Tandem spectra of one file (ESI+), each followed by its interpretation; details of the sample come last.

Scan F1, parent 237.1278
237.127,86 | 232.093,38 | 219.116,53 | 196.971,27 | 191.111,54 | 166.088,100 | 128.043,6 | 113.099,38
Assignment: Candidate ion formulas, none certain: C9H21N2O3S+ (55% of fragment height). Mass differences fit H2O to 219.116. Elutes at 1.4 min.

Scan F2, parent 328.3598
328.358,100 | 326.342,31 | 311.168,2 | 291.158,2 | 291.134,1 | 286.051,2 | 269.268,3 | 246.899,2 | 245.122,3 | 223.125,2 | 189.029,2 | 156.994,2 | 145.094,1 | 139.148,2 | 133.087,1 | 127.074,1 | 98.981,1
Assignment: Candidate ion formulas, none certain: C21H46NO+ (38% of fragment height). Elutes at 5.4 min.

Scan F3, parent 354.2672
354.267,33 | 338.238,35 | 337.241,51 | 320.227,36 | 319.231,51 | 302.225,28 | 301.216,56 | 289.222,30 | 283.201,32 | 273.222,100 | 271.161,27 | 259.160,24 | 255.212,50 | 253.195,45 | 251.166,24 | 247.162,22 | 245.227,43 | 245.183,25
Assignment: Best ion formula, uncertain: C20H36NO4+. A better scan would help confirm this. Elutes at 5.1 min.

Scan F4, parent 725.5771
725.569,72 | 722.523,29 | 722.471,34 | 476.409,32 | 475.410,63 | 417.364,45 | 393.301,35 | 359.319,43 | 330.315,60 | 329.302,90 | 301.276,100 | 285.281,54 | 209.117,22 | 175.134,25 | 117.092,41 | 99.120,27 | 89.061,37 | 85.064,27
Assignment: Low-mass fragments fit 89.061 C4H9O2+. Possible markers: 89.061 (polyethylene glycol unit). Elutes at 8.4 min.

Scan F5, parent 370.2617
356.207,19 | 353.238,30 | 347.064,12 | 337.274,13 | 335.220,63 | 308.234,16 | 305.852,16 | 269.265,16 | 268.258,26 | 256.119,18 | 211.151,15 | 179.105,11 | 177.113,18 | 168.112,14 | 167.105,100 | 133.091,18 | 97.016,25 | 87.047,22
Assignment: Best ion formula, uncertain: C20H36NO5+. A better scan would help confirm this. Elutes at 5.3 min.
Assigned peaks: 167.105 C10H15O2+ | 179.105 C11H15O2+ | 256.119 C12H18NO5+ | 335.220 C20H31O4+

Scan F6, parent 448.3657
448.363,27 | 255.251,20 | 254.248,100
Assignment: Candidate ion formulas, none certain: C24H50NO6+ (66% of fragment height). Elutes at 6.1 min.

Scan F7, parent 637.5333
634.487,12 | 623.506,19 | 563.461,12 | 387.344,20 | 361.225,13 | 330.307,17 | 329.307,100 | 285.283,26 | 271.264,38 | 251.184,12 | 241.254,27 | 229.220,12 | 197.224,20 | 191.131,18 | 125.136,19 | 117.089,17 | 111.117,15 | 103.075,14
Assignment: Best ion formula, uncertain: C34H73N2O8+. Another ion of the same compound would help confirm this. Elutes at 8.5 min.
Assigned peaks: 103.075 C5H11O2+ | 111.117 C8H15+ | 197.224 C14H29+ | 241.254 C16H33O+ | 251.184 C12H27O5+ | 271.264 C17H35O2+ | 329.307 C20H41O3+ | 387.344 C23H47O4+ | 563.461 C30H63N2O7+

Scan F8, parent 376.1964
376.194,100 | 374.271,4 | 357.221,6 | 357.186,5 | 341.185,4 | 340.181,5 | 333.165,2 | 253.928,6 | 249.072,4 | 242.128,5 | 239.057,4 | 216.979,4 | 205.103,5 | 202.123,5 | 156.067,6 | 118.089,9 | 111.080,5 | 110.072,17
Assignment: Best ion formula, uncertain: C15H31NNaO8+. Another ion of the same compound would help confirm this. Elutes at 2.2 min.

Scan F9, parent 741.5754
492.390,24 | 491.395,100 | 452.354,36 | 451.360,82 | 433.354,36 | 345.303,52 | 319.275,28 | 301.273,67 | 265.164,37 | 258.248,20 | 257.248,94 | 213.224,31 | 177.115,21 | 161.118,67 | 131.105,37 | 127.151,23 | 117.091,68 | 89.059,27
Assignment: Low-mass fragments fit 89.059 C4H9O2+. Possible markers: 89.059 (polyethylene glycol unit). Elutes at 7.8 min.

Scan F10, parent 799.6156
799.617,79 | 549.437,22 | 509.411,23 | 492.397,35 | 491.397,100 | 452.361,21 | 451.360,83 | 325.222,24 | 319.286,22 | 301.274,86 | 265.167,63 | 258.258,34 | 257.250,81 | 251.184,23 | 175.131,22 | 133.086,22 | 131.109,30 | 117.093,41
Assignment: Unassigned. Elutes at 8.0 min.

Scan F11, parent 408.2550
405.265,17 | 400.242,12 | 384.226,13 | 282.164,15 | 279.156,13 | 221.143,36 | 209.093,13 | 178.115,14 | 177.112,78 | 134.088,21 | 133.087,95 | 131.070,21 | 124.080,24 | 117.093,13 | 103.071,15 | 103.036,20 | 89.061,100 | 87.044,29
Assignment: Low-mass fragments fit 89.061 C4H9O2+, 87.044 C4H7O2+. Possible markers: 89.061 (polyethylene glycol unit). Elutes at 3.2 min.

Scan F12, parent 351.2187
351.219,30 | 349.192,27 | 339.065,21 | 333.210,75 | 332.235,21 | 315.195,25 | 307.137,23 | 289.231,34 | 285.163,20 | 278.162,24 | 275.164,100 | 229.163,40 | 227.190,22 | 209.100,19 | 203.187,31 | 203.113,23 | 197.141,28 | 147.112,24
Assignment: The ion is C20H31O5+. A better scan would help confirm this. Much of the strong signal is not assigned to this ion. Elutes at 3.8 min.

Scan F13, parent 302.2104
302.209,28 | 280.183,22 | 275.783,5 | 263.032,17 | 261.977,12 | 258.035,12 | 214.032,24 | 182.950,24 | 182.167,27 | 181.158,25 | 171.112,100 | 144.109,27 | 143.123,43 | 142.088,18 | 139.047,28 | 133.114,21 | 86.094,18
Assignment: Best ion formula, uncertain: C14H28N3O4+. A better scan would help confirm this. Elutes at 2.7 min.

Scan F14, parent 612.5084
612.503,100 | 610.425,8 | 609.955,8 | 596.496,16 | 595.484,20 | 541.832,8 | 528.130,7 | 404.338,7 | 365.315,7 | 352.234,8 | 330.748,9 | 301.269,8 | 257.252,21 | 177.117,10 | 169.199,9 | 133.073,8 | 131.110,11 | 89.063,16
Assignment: Mass differences fit NH3 to 595.484. Elutes at 7.7 min.

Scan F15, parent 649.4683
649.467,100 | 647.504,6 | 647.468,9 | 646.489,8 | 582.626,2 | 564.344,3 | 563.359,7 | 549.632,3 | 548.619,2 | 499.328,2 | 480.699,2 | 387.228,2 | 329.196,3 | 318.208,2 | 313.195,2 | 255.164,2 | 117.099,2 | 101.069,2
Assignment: Low-mass fragments fit 101.069 C4H9N2O+. Elutes at 8.4 min.

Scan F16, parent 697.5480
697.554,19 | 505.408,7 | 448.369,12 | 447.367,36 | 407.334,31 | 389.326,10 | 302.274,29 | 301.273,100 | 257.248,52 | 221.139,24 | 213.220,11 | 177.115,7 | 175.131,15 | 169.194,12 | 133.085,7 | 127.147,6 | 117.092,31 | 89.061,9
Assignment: Low-mass fragments fit 169.194 C12H25+, 127.147 C9H19+, 117.092 C6H13O2+, 89.061 C4H9O2+. Elutes at 7.8 min.

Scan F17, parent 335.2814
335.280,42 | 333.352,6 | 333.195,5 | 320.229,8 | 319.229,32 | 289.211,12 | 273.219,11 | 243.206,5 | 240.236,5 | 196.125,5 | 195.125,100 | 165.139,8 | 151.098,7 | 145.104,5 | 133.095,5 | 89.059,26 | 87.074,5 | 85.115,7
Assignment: C18H39O5+; most likely C18H38O5 as [M+H]+. No structure assigned. Class: Organooxygen compounds. A better scan would help confirm this. Elutes at 6.0 min.
Assigned peaks: 195.125 C8H19O5+ | 335.280 precursor
Chance of each structure for C18H38O5 [M+H]+: 2-[2-[2-(2-decoxyethoxy)ethoxy]ethoxy]ethanol, CCCCCCCCCCOCCOCCOCCOCCO, p=44% | 2-[2-[2-[2-(3-methylnonoxy)ethoxy]ethoxy]ethoxy]ethanol, CCCCCCC(C)CCOCCOCCOCCOCCO, p=5% | 2-[2-[2-[2-(2-methylnonoxy)ethoxy]ethoxy]ethoxy]ethanol, CCCCCCCC(C)COCCOCCOCCOCCO, p=3% | not listed, p=48%

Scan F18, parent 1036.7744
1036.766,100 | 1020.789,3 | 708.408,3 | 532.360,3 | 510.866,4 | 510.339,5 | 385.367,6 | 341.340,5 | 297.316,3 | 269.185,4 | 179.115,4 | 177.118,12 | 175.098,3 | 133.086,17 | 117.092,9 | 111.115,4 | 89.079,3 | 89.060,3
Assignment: Low-mass fragments fit 111.115 C8H15+, 89.060 C4H9O2+. Possible markers: 89.060 (polyethylene glycol unit). Elutes at 8.3 min.

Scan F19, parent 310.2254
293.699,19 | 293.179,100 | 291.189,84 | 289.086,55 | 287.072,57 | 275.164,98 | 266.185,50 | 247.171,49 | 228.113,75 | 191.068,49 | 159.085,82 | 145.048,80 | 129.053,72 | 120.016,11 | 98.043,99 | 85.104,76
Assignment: Best ion formula, uncertain: C14H32NO6+. A better scan would help confirm this. Much of the strong signal is not assigned to this ion. Elutes at 3.9 min.

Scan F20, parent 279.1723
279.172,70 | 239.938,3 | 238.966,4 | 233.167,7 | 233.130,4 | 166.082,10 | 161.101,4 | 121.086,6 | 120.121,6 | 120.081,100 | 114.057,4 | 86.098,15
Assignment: Tentatively H-Phe-Leu-OH, CC(C)CC(NC(=O)C(N)Cc1ccccc1)C(=O)O or a related isomer (C15H22N2O3, [M+H]+). Class: Carboxylic acids and derivatives. Elutes at 2.7 min.
Assigned peaks: 86.098 C5H12N+ | 120.081 C8H10N+ | 233.130 C13H17N2O2+ | 233.167 C14H21N2O+ | 279.172 precursor

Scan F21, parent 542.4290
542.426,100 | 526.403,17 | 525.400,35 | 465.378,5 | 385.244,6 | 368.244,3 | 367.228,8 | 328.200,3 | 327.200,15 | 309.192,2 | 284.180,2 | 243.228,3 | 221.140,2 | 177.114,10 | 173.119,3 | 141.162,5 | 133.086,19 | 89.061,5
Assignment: Mass differences fit NH3 to 525.400. Low-mass fragments fit 141.162 C10H21+, 89.061 C4H9O2+. Elutes at 6.3 min.

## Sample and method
Sample origin: Homo sapiens
Acquired on: maXis
Preparation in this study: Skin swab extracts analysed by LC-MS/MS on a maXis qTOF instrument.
Sample metadata: material: skin swab extract
Data set: skin swabs
Accession: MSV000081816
